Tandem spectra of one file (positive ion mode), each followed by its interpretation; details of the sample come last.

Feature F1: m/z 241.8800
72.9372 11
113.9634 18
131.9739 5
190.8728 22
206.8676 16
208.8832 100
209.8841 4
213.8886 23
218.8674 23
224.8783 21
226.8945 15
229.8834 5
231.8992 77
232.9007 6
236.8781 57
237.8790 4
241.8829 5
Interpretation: Likely inorganic or metal-containing ion. Confidence 0.80. Retention time: 11.9 min.

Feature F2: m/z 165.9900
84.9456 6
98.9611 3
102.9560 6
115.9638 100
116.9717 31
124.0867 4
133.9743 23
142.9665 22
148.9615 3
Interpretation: Likely inorganic or metal-containing ion. Confidence 0.80. Retention time: 11.9 min.

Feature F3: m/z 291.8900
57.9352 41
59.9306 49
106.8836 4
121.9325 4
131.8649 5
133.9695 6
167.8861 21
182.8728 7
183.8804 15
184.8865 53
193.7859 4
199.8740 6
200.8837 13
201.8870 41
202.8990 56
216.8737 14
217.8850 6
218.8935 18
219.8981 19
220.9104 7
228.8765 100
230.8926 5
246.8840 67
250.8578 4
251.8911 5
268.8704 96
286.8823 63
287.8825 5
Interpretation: Likely inorganic or metal-containing ion. Confidence 0.80. Retention time: 11.9 min.

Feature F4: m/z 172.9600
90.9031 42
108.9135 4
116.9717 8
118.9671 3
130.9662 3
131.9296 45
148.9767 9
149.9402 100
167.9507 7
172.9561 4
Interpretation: Likely inorganic or metal-containing ion. Confidence 0.80. Retention time: 11.9 min.

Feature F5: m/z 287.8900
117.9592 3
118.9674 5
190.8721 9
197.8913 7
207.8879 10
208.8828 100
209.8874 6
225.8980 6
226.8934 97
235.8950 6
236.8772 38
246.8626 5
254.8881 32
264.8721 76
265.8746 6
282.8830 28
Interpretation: Likely inorganic or metal-containing ion. Confidence 0.80. Retention time: 11.9 min.

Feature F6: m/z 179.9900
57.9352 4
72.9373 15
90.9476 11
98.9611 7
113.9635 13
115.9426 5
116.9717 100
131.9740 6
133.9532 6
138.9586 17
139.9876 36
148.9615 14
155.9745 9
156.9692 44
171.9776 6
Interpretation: Likely inorganic or metal-containing ion. Confidence 0.80. Retention time: 11.9 min.

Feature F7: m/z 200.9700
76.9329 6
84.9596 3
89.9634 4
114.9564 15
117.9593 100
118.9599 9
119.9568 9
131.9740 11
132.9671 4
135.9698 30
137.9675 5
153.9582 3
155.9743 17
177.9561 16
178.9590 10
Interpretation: Likely inorganic or metal-containing ion. Confidence 0.80. Retention time: 11.9 min.

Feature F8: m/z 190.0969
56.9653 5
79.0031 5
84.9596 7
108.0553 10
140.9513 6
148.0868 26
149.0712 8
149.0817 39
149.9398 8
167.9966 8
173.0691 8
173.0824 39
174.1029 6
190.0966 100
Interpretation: Composition C10H12N3O+; not identified further. A better scan would help confirm this. Retention time: 11.9 min.

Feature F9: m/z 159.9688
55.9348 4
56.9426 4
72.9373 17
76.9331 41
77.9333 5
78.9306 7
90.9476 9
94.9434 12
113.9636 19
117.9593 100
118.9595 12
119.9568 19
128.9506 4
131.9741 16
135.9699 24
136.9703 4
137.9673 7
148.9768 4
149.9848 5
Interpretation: Likely inorganic or metal-containing ion. Confidence 0.80. Retention time: 11.9 min.

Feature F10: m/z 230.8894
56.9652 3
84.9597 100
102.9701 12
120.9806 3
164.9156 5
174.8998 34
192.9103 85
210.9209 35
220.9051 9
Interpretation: Likely inorganic or metal-containing ion. Confidence 0.80. Retention time: 11.9 min.

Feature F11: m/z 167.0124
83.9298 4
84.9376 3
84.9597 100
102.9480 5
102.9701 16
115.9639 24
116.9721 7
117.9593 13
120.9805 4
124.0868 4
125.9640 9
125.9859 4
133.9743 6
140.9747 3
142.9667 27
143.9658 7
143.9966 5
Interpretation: Likely inorganic or metal-containing ion. Confidence 0.80. Retention time: 11.9 min.

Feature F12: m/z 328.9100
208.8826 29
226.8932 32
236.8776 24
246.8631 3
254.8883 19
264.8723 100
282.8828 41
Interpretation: Likely inorganic or metal-containing ion. Confidence 0.80. Retention time: 11.9 min.

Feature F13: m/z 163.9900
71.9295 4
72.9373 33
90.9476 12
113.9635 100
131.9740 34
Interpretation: Likely inorganic or metal-containing ion. Confidence 0.80. Retention time: 11.9 min.

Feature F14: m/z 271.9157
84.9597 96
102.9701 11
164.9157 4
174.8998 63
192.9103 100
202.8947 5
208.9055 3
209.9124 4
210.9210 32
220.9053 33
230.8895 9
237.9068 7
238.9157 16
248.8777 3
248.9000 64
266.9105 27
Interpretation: Likely inorganic or metal-containing ion. Confidence 0.80. Retention time: 11.9 min.

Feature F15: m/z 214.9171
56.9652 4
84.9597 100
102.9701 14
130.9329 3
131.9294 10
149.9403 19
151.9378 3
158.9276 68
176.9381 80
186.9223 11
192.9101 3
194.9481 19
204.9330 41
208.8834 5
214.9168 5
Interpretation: Likely inorganic or metal-containing ion. Confidence 0.80. Retention time: 11.9 min.

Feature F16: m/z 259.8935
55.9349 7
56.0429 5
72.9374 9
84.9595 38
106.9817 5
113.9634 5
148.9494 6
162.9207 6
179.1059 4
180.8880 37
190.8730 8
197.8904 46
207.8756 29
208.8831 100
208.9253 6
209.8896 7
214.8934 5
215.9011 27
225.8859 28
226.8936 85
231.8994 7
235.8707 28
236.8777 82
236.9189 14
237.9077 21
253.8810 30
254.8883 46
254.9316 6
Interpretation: Likely inorganic or metal-containing ion. Confidence 0.80. Retention time: 11.9 min.

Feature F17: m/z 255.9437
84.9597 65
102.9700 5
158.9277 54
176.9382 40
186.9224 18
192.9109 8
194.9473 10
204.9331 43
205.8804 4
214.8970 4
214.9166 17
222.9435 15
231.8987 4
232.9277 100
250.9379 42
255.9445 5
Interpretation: Likely inorganic or metal-containing ion. Confidence 0.80. Retention time: 11.9 min.

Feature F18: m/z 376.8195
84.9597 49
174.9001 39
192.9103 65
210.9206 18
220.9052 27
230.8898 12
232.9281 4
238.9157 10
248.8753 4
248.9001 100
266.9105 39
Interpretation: Likely inorganic or metal-containing ion. Confidence 0.80. Retention time: 11.9 min.

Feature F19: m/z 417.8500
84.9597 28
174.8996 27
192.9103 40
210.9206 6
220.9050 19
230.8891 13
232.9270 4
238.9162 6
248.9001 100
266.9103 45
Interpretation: Likely inorganic or metal-containing ion. Confidence 0.80. Retention time: 11.9 min.

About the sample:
Organism: Mus musculus
Acquired on: Q Exactive
Preparation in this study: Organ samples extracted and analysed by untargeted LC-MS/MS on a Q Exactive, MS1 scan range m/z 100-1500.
Sex: female
Study: ABX 3D Mouse Plates 22-28
Keywords: 3DMouse
MassIVE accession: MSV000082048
